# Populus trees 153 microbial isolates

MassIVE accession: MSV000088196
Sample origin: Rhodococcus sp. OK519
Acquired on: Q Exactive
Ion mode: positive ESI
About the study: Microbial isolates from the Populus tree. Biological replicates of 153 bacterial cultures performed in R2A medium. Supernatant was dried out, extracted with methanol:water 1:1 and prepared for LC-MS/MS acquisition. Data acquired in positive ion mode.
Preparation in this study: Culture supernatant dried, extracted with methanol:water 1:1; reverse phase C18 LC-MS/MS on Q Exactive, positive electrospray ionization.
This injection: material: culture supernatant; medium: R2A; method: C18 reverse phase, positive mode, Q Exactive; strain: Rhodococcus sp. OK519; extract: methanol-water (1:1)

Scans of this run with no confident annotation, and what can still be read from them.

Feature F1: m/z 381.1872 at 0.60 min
[(114.0915, 53) "C6H12NO+"; (116.0707, 16) "C5H10NO2+"; (118.0863, 11) "C5H12NO2+"; (120.0656, 3); (127.0391, 2); (128.1071, 22) "C7H14NO+"; (156.0770, 3); (162.0763, 5) "C6H12NO4+"; (173.1287, 8) "C8H17N2O2+"; (197.1287, 19) "C10H17N2O2+"; (201.1235, 16) "C9H17N2O3+"; (215.1394, 18) "C10H19N2O3+"; (216.1235, 3); (219.1343, 70) "C9H19N2O4+"; (220.1380, 4); (225.1236, 8); (243.1343, 55) "C11H19N2O4+"; (244.1380, 4); (261.1449, 100) "C11H21N2O5+"; (262.1484, 8); (279.1341, 3); (281.1500, 2); (285.1449, 4); (297.1449, 53) "C14H21N2O5+"; (298.1484, 5); (327.1555, 9) "C15H23N2O6+"; (345.1660, 8) "C15H25N2O7+"; (363.1772, 2)]
Call: Ion C15H29N2O9+, likely [M+H]+ of C15H28N2O9; structure open. Estimated probability 0.72.

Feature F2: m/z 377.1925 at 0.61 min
[(116.0707, 11) "C5H10NO2+"; (150.0916, 3); (166.0537, 8); (180.1022, 2); (183.1131, 2); (184.0607, 5) "C8H10NO4+"; (198.1126, 3); (199.1208, 3); (201.1236, 4); (202.0712, 6) "C8H12NO5+"; (215.1394, 22) "C10H19N2O3+"; (216.1234, 22) "C10H18NO4+"; (231.1344, 2); (234.1340, 2); (241.1551, 2); (242.1027, 3); (293.1500, 90) "C15H21N2O4+"; (294.1535, 9); (323.1606, 10) "C16H23N2O5+"; (341.1712, 100) "C16H25N2O6+"; (342.1747, 12); (359.1818, 27) "C16H27N2O7+"; (360.1849, 3); (377.1923, 5) "C16H29N2O8+ (precursor)"]
Call: Ion C16H29N2O8+, likely [M+H]+ of C16H28N2O8; structure open. Estimated probability 0.87.
Ranked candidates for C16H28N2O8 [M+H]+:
  CC(C)C(NCC(=O)C(O)C(O)C(O)CO)C(=O)N1CCCC1C(=O)O (in silico): 0.12
  other: 0.88

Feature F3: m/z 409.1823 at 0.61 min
[(114.0915, 8) "C6H12NO+"; (128.1071, 100) "C7H14NO+"; (129.1026, 2); (129.1104, 5); (134.0449, 2); (136.0759, 3); (148.0606, 3); (164.1073, 3); (176.0557, 5) "C6H10NO5+"; (212.0557, 3); (213.1235, 2); (220.1183, 2); (230.1391, 3); (243.1343, 12) "C11H19N2O4+"; (245.1136, 8) "C10H17N2O5+"; (247.1292, 32) "C10H19N2O5+"; (248.1330, 2); (271.1293, 7) "C12H19N2O5+"; (289.1398, 72) "C12H21N2O6+"; (290.1433, 7); (325.1399, 37) "C15H21N2O6+"; (326.1434, 5); (355.1503, 5) "C16H23N2O7+"; (373.1613, 7) "C16H25N2O8+"]
Call: Ion C16H29N2O10+, likely [M+H]+ of C16H28N2O10; structure open. Estimated probability 0.88.

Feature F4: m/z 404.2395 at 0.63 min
[(110.0595, 3); (110.0707, 2); (129.1024, 6); (130.0501, 2); (130.0865, 3); (148.0607, 3); (175.1193, 3); (189.1238, 2); (195.1495, 19) "C11H19N2O+"; (197.1289, 2); (201.1236, 3); (215.1393, 3); (223.1445, 38) "C12H19N2O2+"; (224.1483, 3); (225.1241, 4); (225.1602, 11) "C12H21N2O2+"; (229.1551, 6) "C11H21N2O3+"; (242.1867, 12) "C12H24N3O2+"; (243.1343, 4) "C11H19N2O4+"; (254.1867, 14) "C13H24N3O2+"; (283.1270, 4); (284.1969, 2); (288.2038, 3); (290.1472, 6); (308.1974, 3); (320.1975, 100) "C17H26N3O3+"; (321.2009, 12); (332.1976, 10) "C18H26N3O3+"; (339.1558, 4); (350.2081, 33) "C18H28N3O4+"; (351.2111, 4); (368.2187, 16) "C18H30N3O5+"; (369.2221, 2); (386.2290, 19) "C18H32N3O6+"; (387.2322, 2); (404.2391, 15) "C18H34N3O7+ (precursor)"]
Call: Ion C18H34N3O7+, likely [M+H]+ of C18H33N3O7; structure open. Estimated probability 0.81.

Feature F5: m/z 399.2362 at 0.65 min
[(110.0715, 5) "C5H8N3+"; (112.0870, 2) "C5H10N3+"; (115.0868, 2) "C5H11N2O+"; (116.0709, 3) "C5H10NO2+"; (120.0812, 1); (126.0552, 3) "C6H8NO2+"; (127.0869, 1) "C6H11N2O+"; (129.1024, 2); (130.0501, 1) "C5H8NO3+"; (136.0759, 2) "C8H10NO+"; (155.0816, 1) "C7H11N2O2+"; (156.0771, 4) "C6H10N3O2+"; (158.0927, 6) "C6H12N3O2+"; (166.0535, 10) "C11H6N2+•"; (173.0923, 1) "C7H13N2O3+"; (175.1192, 18) "C6H15N4O2+"; (182.0814, 1) "C9H12NO3+"; (187.1080, 1) "C8H15N2O3+"; (197.1287, 16) "C10H17N2O2+"; (207.1131, 6) "C11H15N2O2+"; (219.0771, 2) "C11H11N2O3+"; (225.1238, 7) "C11H17N2O3+"; (229.1550, 3) "C11H21N2O3+"; (230.1139, 2) "C9H16N3O4+"; (245.1139, 1) "C10H17N2O5+"; (279.1324, 2) "C12H17N5O3+•"; (286.1534, 1); (315.1349, 1); (315.1859, 1); (339.2029, 2) "C16H27N4O4+"; (354.2144, 1) "C16H28N5O4+"; (357.2142, 1) "C16H29N4O5+"; (364.1997, 2) "C17H26N5O4+"; (371.2413, 1) "C16H31N6O4+"; (381.2256, 6) "C17H29N6O4+"; (399.2358, 100) "C17H31N6O5+ (precursor)"]
Call: Ion C17H31N6O5+, likely [M+H]+ of C17H30N6O5; structure open. This scan alone may not settle the call. Estimated probability 0.86.

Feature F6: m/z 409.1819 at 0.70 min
[(118.0863, 4) "C5H12NO2+"; (126.0550, 9) "C6H8NO2+"; (128.1070, 100) "C7H14NO+"; (129.1103, 4); (136.0758, 4); (164.1071, 4); (176.0555, 6) "C6H10NO5+"; (183.1129, 16) "C9H15N2O2+"; (207.1130, 20) "C11H15N2O2+"; (211.1078, 3); (212.0555, 3); (225.1235, 43) "C11H17N2O3+"; (226.1274, 3); (229.1185, 45) "C10H17N2O4+"; (230.1219, 3); (230.1389, 4) "C11H20NO4+"; (233.1286, 4) "C13H17N2O2+"; (235.1079, 3); (243.1342, 11) "C11H19N2O4+"; (245.1134, 24) "C10H17N2O5+"; (246.1169, 4); (247.1290, 25) "C10H19N2O5+"; (253.1184, 31); (254.1221, 3); (261.1236, 4); (271.1290, 43) "C12H19N2O5+"; (272.1325, 4); (289.1396, 73) "C12H21N2O6+"; (290.1430, 7); (307.1290, 7) "C15H19N2O5+"; (325.1396, 50) "C15H21N2O6+"; (326.1430, 6); (327.1552, 2); (337.1395, 4); (355.1502, 8) "C16H23N2O7+"; (373.1609, 8) "C16H25N2O8+"]
Call: Ion C16H29N2O10+, likely [M+H]+ of C16H28N2O10; structure open. Estimated probability 0.75.

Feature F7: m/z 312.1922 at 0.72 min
[(110.0714, 8) "C5H8N3+"; (116.0707, 26) "C5H10NO2+"; (120.0809, 6); (129.1022, 3); (136.0759, 6) "C8H10NO+"; (156.0770, 20) "C6H10N3O2+"; (157.0802, 2); (166.0533, 2); (169.1337, 100) "C9H17N2O+"; (170.1369, 5); (180.0882, 4); (182.0813, 3); (197.1286, 60) "C10H17N2O2+"; (198.1323, 4); (213.1236, 16) "C10H17N2O3+"; (215.1394, 11) "C10H19N2O3+"; (247.1082, 2); (312.1920, 10) "C15H26N3O4+ (precursor)"]
Call: Tentatively Pro-Val-Pro, CC(C)C(NC(=O)C1CCCN1)C(=O)N1CCCC1C(=O)O or a related isomer (C15H25N3O4, [M+H]+). Likely class: Carboxylic acids and derivatives. Estimated probability 0.52.
Ranked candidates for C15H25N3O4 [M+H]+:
  Pro-Val-Pro, CC(C)C(NC(=O)C1CCCN1)C(=O)N1CCCC1C(=O)O: 0.42
  Val-pro-pro, CC(C)C(N)C(=O)N1CCCC1C(=O)N1CCCC1C(=O)O: 0.11
  other: 0.47

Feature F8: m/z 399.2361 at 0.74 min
[(102.0551, 1); (110.0714, 2) "C5H8N3+"; (112.0870, 2) "C5H10N3+"; (113.0711, 1) "C5H9N2O+"; (115.0868, 2) "C5H11N2O+"; (116.0707, 4) "C5H10NO2+"; (129.1023, 1); (130.0500, 1); (136.0759, 1) "C8H10NO+"; (146.0603, 1) "C9H8NO+"; (155.0817, 1) "C7H11N2O2+"; (156.0769, 2) "C6H10N3O2+"; (157.0974, 2) "C7H13N2O2+"; (158.0927, 17) "C6H12N3O2+"; (166.0537, 2) "C11H6N2+•"; (173.0923, 1) "C7H13N2O3+"; (175.1192, 13) "C6H15N4O2+"; (176.1228, 1); (185.0921, 1) "C8H13N2O3+"; (197.1287, 5) "C10H17N2O2+"; (207.1129, 2) "C11H15N2O2+"; (215.1396, 1) "C10H19N2O3+"; (219.0766, 2) "C11H11N2O3+"; (225.1238, 1) "C11H17N2O3+"; (229.1552, 1); (237.0874, 1) "C11H13N2O4+"; (269.1251, 1) "C11H17N4O4+"; (311.2081, 3) "C15H27N4O3+"; (315.1347, 1); (339.2031, 3) "C16H27N4O4+"; (357.2136, 2) "C16H29N4O5+"; (371.2414, 1); (381.2242, 1) "C17H29N6O4+"; (381.2502, 1); (382.2088, 4) "C17H28N5O5+"; (399.2357, 100) "C17H31N6O5+ (precursor)"]
Call: Ion C17H31N6O5+, likely [M+H]+ of C17H30N6O5; structure open. This scan alone may not settle the call. Estimated probability 0.89.

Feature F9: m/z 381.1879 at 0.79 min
[(106.0501, 16) "C3H8NO3+"; (110.0714, 12); (114.0915, 8) "C6H12NO+"; (116.0708, 14) "C5H10NO2+"; (118.0863, 14) "C5H12NO2+"; (126.0552, 7) "C6H8NO2+"; (128.1071, 5) "C7H14NO+"; (129.1024, 10); (132.1021, 7) "C6H14NO2+"; (136.0759, 12) "C8H10NO+"; (148.0606, 5) "C5H10NO4+"; (156.0770, 16); (173.1286, 12) "C8H17N2O2+"; (182.0813, 5) "C9H12NO3+"; (197.1286, 14) "C10H17N2O2+"; (201.1235, 24) "C9H17N2O3+"; (213.1234, 6) "C10H17N2O3+"; (215.1393, 6) "C10H19N2O3+"; (217.1187, 16) "C9H17N2O4+"; (217.1299, 7); (219.1344, 61) "C9H19N2O4+"; (225.1234, 5); (233.1290, 5) "C13H17N2O2+"; (243.1344, 27) "C11H19N2O4+"; (245.1505, 8) "C11H21N2O4+"; (261.1449, 30) "C11H21N2O5+"; (279.1341, 10) "C14H19N2O4+"; (281.1497, 5) "C14H21N2O4+"; (285.1448, 18) "C13H21N2O5+"; (297.1450, 100) "C14H21N2O5+"; (298.1486, 9); (327.1558, 24) "C15H23N2O6+"; (337.1874, 14); (345.1665, 13) "C15H25N2O7+"; (363.1781, 9); (381.1860, 11) "C15H29N2O9+ (precursor)"]
Call: Ion C15H29N2O9+, likely [M+H]+ of C15H28N2O9; structure open. Estimated probability 0.83.

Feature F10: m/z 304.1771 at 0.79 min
[(128.1071, 1); (132.1020, 2); (158.1178, 3) "C8H16NO2+"; (159.1130, 5) "C7H15N2O2+"; (187.1079, 1); (208.0970, 2); (216.1500, 1); (217.1338, 5) "C13H17N2O+"; (244.1447, 5) "C14H18N3O+"; (245.1287, 56) "C14H17N2O2+"; (246.1323, 4); (259.1291, 1); (259.1663, 2); (262.1551, 1); (287.1505, 18) "C15H19N4O2+"; (288.1540, 1); (304.1771, 100) "C15H22N5O2+ (precursor)"]
Call: Tentatively N=C(N)NCCCC1NC(=O)C(Cc2ccccc2)NC1=O or a related isomer (C15H21N5O2, [M+H]+). Likely class: Carboxylic acids and derivatives. Estimated probability 0.65.
Ranked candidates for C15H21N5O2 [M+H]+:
  N=C(N)NCCCC1NC(=O)C(Cc2ccccc2)NC1=O: 0.65
  other: 0.35

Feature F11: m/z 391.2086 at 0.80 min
[(116.0708, 5) "C5H10NO2+"; (129.1024, 5); (130.0864, 2); (132.1021, 2); (147.1131, 2); (149.0235, 4) "C8H5O3+"; (214.1076, 2); (215.1392, 3); (219.1341, 2); (229.1551, 15) "C11H21N2O3+"; (230.1391, 9) "C11H20NO4+"; (244.1656, 2); (248.1495, 2); (255.1706, 4) "C13H23N2O3+"; (263.1393, 2); (307.1656, 34) "C16H23N2O4+"; (308.1693, 3); (325.1394, 3); (328.1298, 3); (337.1763, 7) "C17H25N2O5+"; (355.1868, 100) "C17H27N2O6+"; (356.1902, 13); (373.1974, 14) "C17H29N2O7+"; (374.2013, 2)]
Call: Ion formula probably C17H31N2O8+. Estimated probability 0.76.

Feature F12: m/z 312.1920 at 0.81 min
[(110.0715, 3); (116.0708, 24) "C5H10NO2+"; (129.1023, 2); (136.0760, 3); (156.0771, 5) "C6H10N3O2+"; (169.1338, 100) "C9H17N2O+"; (170.1371, 5); (197.1287, 62) "C10H17N2O2+"; (198.1322, 3); (213.1236, 9) "C10H17N2O3+"; (215.1394, 6) "C10H19N2O3+"; (312.1924, 5) "C15H26N3O4+ (precursor)"]
Call: Tentatively Pro-Val-Pro, CC(C)C(NC(=O)C1CCCN1)C(=O)N1CCCC1C(=O)O or a related isomer (C15H25N3O4, [M+H]+). Likely class: Carboxylic acids and derivatives. Estimated probability 0.52.
Ranked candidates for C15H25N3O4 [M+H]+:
  Pro-Val-Pro, CC(C)C(NC(=O)C1CCCN1)C(=O)N1CCCC1C(=O)O: 0.42
  Val-pro-pro, CC(C)C(N)C(=O)N1CCCC1C(=O)N1CCCC1C(=O)O: 0.11
  other: 0.47

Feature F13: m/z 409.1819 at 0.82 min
[(126.0551, 8) "C6H8NO2+"; (128.1072, 28) "C7H14NO+"; (129.1024, 7); (130.0501, 6) "C5H8NO3+"; (132.1020, 7) "C6H14NO2+"; (136.0759, 15) "C8H10NO+"; (148.0607, 10) "C5H10NO4+"; (183.1132, 16) "C9H15N2O2+"; (187.1081, 7) "C8H15N2O3+"; (199.1080, 17) "C9H15N2O3+"; (201.1235, 6) "C9H17N2O3+"; (207.1131, 13) "C11H15N2O2+"; (212.0921, 22) "C10H14NO4+"; (225.1238, 24) "C11H17N2O3+"; (227.1030, 16) "C10H15N2O4+"; (229.1187, 62) "C10H17N2O4+"; (230.1223, 7); (233.1290, 11) "C13H17N2O2+"; (234.1334, 7) "C10H20NO5+"; (245.1136, 76) "C10H17N2O5+"; (246.1174, 17); (246.1448, 9); (247.1294, 16) "C10H19N2O5+"; (253.1188, 18); (261.1239, 9) "C14H17N2O3+"; (271.1292, 32) "C12H19N2O5+"; (281.1503, 8) "C14H21N2O4+"; (288.1557, 10); (289.1399, 22) "C12H21N2O6+"; (293.1136, 8) "C14H17N2O5+"; (307.1291, 8) "C15H19N2O5+"; (311.1609, 11) "C15H23N2O5+"; (325.1400, 100) "C15H21N2O6+"; (326.1434, 12); (355.1507, 14) "C16H23N2O7+"; (373.1614, 16) "C16H25N2O8+"]
Call: Ion formula probably C16H29N2O10+. Estimated probability 0.75.

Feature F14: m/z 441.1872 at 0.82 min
[(110.0715, 2); (114.0551, 3); (116.0708, 46) "C5H10NO2+"; (121.0649, 3); (136.0759, 9) "C8H10NO+"; (147.0443, 3); (150.0916, 2); (156.0772, 2); (169.1339, 3); (178.0865, 100) "C10H12NO2+"; (179.0897, 5); (245.1136, 22) "C10H17N2O5+"; (247.1291, 2); (262.1078, 10) "C14H16NO4+"; (279.1345, 27) "C14H19N2O4+"; (280.1184, 5) "C14H18NO5+"; (280.1378, 3); (321.1450, 98) "C16H21N2O5+"; (322.1484, 13); (357.1451, 20) "C19H21N2O5+"; (358.1487, 3); (405.1663, 18) "C20H25N2O7+"; (406.1703, 3)]
Call: Ion C20H29N2O9+, likely [M+H]+ of C20H28N2O9; structure open. This scan alone may not settle the call. Estimated probability 0.82.

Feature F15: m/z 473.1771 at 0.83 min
[(102.0551, 5) "C4H8NO2+"; (126.0551, 26) "C6H8NO2+"; (129.1024, 6); (136.0758, 12) "C8H10NO+"; (144.0656, 5) "C6H10NO3+"; (160.0760, 9) "C10H10NO+"; (165.0550, 5) "C9H9O3+"; (178.0863, 4); (182.0814, 32) "C9H12NO3+"; (192.0657, 5) "C10H10NO3+"; (197.0924, 4); (199.1077, 4) "C9H15N2O3+"; (215.1394, 21) "C10H19N2O3+"; (227.1029, 6) "C10H15N2O4+"; (229.1188, 4); (229.1550, 6) "C11H21N2O3+"; (243.1132, 40) "C14H15N2O2+"; (244.1172, 4); (247.1081, 37) "C13H15N2O3+"; (260.0924, 6) "C14H14NO4+"; (271.1081, 100); (272.1116, 9); (275.1032, 5) "C14H15N2O4+"; (289.1187, 54) "C15H17N2O4+"; (290.1221, 5); (293.1136, 83) "C14H17N2O5+"; (294.1172, 9); (317.1137, 49); (318.1175, 6); (335.1242, 44) "C16H19N2O6+"; (336.1278, 5); (353.1348, 8) "C16H21N2O7+"; (371.1243, 12) "C19H19N2O6+"; (389.1349, 22) "C19H21N2O7+"; (437.1549, 4) "C20H25N2O9+"; (438.2224, 3)]
Call: Ion C20H29N2O11+, likely [M+H]+ of C20H28N2O11; structure open. Estimated probability 0.90.

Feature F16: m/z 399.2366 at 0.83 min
[(110.0715, 5) "C5H8N3+"; (112.0871, 2) "C5H10N3+"; (115.0868, 2) "C5H11N2O+"; (116.0708, 6) "C5H10NO2+"; (120.0810, 2); (129.1024, 3); (136.0758, 2) "C8H10NO+"; (146.0603, 2) "C9H8NO+"; (155.0816, 2) "C7H11N2O2+"; (156.0769, 3) "C6H10N3O2+"; (157.0975, 13) "C7H13N2O2+"; (158.0927, 18) "C6H12N3O2+"; (166.0535, 23) "C11H6N2+•"; (175.0868, 1) "C10H11N2O+"; (175.1192, 15) "C6H15N4O2+"; (181.0973, 2) "C9H13N2O2+"; (185.0924, 8) "C8H13N2O3+"; (187.1079, 3) "C8H15N2O3+"; (197.1287, 5) "C10H17N2O2+"; (207.1130, 11) "C11H15N2O2+"; (215.1393, 7) "C10H19N2O3+"; (219.0768, 8) "C11H11N2O3+"; (225.1239, 2) "C11H17N2O3+"; (229.1551, 2) "C11H21N2O3+"; (237.0869, 3) "C11H13N2O4+"; (244.1297, 1) "C10H18N3O4+"; (249.0986, 2); (286.1399, 2) "C12H20N3O5+"; (311.2085, 2) "C15H27N4O3+"; (312.1924, 3) "C15H26N3O4+"; (313.1228, 2); (315.1344, 7); (339.2031, 2) "C16H27N4O4+"; (363.1556, 2); (382.2097, 5) "C17H28N5O5+"; (399.2358, 100) "C17H31N6O5+ (precursor)"]
Call: Ion C17H31N6O5+, likely [M+H]+ of C17H30N6O5; structure open. This scan alone may not settle the call. Estimated probability 0.87.
